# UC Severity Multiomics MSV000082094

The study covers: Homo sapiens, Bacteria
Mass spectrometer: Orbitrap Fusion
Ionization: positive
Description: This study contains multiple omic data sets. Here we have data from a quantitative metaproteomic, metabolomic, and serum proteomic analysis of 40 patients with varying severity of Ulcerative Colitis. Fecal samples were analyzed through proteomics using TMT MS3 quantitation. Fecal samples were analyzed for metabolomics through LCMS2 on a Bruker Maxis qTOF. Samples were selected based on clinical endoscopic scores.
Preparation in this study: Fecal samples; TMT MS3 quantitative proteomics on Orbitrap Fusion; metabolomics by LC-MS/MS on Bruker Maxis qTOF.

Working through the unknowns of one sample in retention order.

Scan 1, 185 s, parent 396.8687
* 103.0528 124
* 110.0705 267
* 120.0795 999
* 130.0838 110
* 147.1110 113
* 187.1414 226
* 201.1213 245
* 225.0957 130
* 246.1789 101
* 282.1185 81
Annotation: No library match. No confident formula. Fragments with one fitting formula: 147.1110 C6H15N2O2+.

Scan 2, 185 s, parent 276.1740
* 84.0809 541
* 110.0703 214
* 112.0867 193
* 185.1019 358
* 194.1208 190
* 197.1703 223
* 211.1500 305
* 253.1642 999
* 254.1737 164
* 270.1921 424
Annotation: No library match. No confident formula. Fragments with one fitting formula: 84.0809 C5H10N+. Possible markers: 84.0809 (lysine or pipecolate immonium).

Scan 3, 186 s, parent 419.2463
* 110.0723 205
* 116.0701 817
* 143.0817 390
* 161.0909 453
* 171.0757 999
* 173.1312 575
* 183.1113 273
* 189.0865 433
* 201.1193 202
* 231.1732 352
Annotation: [M+H]+ of C18H34N4O7; a weak lead is CC(C)CC(NC(=O)C(NC(=O)C(NC(=O)C(N)CO)C(C)O)C(C)C)C(=O)O or something close to it.
Annotated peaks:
  116.0701: C5H10NO2+
  143.0817: C6H11N2O2+
  161.0909: C6H13N2O3+
  171.0757: C7H11N2O3+
  173.1312: C13H17+
  183.1113: C9H15N2O2+
  189.0865: C7H13N2O4+
  231.1732: C16H23O+
Ranked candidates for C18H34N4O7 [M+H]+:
  CC(C)CC(NC(=O)C(NC(=O)C(NC(=O)C(N)CO)C(C)O)C(C)C)C(=O)O (0.21)
  CCC(C)C(NC(=O)C(NC(=O)C(NC(=O)C(N)CO)C(C)O)C(C)C)C(=O)O (in silico) (0.04)
  not listed (0.75)

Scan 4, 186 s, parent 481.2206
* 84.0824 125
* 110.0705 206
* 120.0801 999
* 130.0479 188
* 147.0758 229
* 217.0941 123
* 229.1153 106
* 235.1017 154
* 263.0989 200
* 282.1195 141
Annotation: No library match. No confident formula. Fragments with one fitting formula: 120.0801 C8H10N+. Possible markers: 120.0801 (phenylalanine immonium).

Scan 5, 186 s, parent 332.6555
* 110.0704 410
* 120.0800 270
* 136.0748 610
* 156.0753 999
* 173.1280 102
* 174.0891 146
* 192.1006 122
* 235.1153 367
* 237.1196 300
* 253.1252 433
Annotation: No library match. No confident formula. Fragments with one fitting formula: 120.0800 C8H10N+. Possible markers: 120.0800 (phenylalanine immonium).

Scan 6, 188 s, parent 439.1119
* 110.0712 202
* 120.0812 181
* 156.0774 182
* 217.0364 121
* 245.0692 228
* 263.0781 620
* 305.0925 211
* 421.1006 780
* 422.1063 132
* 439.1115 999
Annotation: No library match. Candidate ion formulas, none certain: C17H24N2NaO8S+ (100% of fragment height). Mass differences fit H2O to 421.1006. Fragments with one fitting formula: 120.0812 C8H10N+. Possible markers: 120.0812 (phenylalanine immonium).

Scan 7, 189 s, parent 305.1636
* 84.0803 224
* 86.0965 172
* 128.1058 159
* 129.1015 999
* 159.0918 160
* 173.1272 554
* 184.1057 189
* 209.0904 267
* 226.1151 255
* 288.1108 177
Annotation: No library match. No confident formula. Fragments with one fitting formula: 86.0965 C5H12N+, 84.0803 C5H10N+. Possible markers: 86.0965 (leucine or isoleucine immonium), 84.0803 (lysine or pipecolate immonium).

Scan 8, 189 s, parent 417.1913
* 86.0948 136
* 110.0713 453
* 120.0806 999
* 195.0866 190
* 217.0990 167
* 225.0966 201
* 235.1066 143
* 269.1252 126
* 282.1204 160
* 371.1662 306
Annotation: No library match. No confident formula. Fragments with one fitting formula: 120.0806 C8H10N+, 86.0948 C5H12N+. Possible markers: 120.0806 (phenylalanine immonium).

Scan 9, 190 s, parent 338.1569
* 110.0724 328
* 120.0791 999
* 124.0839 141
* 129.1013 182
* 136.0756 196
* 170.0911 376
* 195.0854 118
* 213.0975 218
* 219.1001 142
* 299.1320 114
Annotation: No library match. No confident formula.

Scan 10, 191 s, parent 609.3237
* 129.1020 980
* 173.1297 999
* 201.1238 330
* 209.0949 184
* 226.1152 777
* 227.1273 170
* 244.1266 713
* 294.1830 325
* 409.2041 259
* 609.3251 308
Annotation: Ion C28H45N6O9+, likely [M+H]+ of C28H44N6O9; structure open. This scan alone may not settle the call.
Annotated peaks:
  129.1020: C6H13N2O+
  201.1238: C9H17N2O3+
  209.0949: C15H13O+
  294.1830: C20H24NO+
  609.3251: C28H45N6O9+ (precursor)
Ranked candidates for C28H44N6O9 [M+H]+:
  CC(C)CC(NC(=O)C(N)CO)C(=O)NC(CC(=O)O)C(=O)NC(CCCCN)C(=O)NC(Cc1ccccc1)C(=O)O (in silico) (0.06)
  CCC(C)C(NC(=O)C(N)CO)C(=O)NC(CC(=O)O)C(=O)NC(CCCCN)C(=O)NC(Cc1ccccc1)C(=O)O (in silico) (0.05)
  not listed (0.89)

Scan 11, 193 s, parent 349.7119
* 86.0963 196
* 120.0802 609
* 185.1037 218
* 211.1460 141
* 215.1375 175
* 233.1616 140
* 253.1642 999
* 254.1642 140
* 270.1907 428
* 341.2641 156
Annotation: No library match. No confident formula. Fragments with one fitting formula: 120.0802 C8H10N+, 86.0963 C5H12N+. Possible markers: 120.0802 (phenylalanine immonium), 86.0963 (leucine or isoleucine immonium).

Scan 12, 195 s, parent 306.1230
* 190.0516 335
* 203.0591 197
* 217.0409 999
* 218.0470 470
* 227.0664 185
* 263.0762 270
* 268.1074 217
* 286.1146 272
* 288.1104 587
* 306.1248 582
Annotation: [M+H]+ of C15H16FN3O3, probably NCCNc1cc2c(cc1F)c(=O)c(C(=O)O)cn2C1CC1.
Annotated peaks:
  217.0409: C11H6FN2O2+ (C4H11NO lost)
  288.1104: C15H15FN3O2+ (H2O lost)
  306.1248: C15H17FN3O3+ (precursor)
Ranked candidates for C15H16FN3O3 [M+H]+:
  NCCNc1cc2c(cc1F)c(=O)c(C(=O)O)cn2C1CC1 (0.70)
  not listed (0.30)

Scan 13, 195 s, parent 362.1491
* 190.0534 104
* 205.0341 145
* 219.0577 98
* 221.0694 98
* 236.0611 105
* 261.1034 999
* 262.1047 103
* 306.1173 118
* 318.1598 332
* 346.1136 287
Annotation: [M+H]+ of C18H20FN3O4, probably Levofloxacin, CC1COc2c(N3CCN(C)CC3)c(F)cc3c(=O)c(C(=O)O)cn1c23. Likely class: Quinolines and derivatives.
Annotated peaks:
  219.0577: C16H8F+
  221.0694: C11H10FN2O2+
  261.1034: C14H14FN2O2+
  318.1598: C17H21FN3O2+ (CO2 lost)
Ranked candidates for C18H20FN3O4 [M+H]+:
  Levofloxacin, CC1COc2c(N3CCN(C)CC3)c(F)cc3c(=O)c(C(=O)O)cn1c23 (0.81)
  CC1C(C(=O)O)Oc2c(N3CCN(C)CC3)c(F)cc3c(=O)ccn1c23 (0.06)
  not listed (0.13)

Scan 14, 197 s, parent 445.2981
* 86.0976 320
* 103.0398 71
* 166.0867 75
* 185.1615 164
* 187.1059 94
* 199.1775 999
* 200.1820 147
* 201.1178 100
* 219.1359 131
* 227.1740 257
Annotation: The ion is C21H41N4O6+. This scan alone may not settle the call. Some main peaks are unassigned, so the spectrum may be mixed.

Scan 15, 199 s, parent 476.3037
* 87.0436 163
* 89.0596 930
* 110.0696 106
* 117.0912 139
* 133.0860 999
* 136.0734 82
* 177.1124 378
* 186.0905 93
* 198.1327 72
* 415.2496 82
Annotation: [M+NH4]+ of C20H42O11, probably decaethylene glycol, OCCOCCOCCOCCOCCOCCOCCOCCOCCOCCO. Likely class: Organooxygen compounds.
Annotated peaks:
  87.0436: C4H7O2+
  89.0596: C4H9O2+ (*CCOCCO)
  117.0912: C6H13O2+
  133.0860: C6H13O3+ (*CCOCCOCCO)
  177.1124: C8H17O4+ (*CCOCCOCCOCCO)
  186.0905: C12H12NO+
  415.2496: C18H39O10+ (*OCCOCCOCCOCCOCCOCCOCCOCCOCCO)
Ranked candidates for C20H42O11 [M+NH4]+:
  decaethylene glycol, OCCOCCOCCOCCOCCOCCOCCOCCOCCOCCO (0.82)
  not listed (0.18)
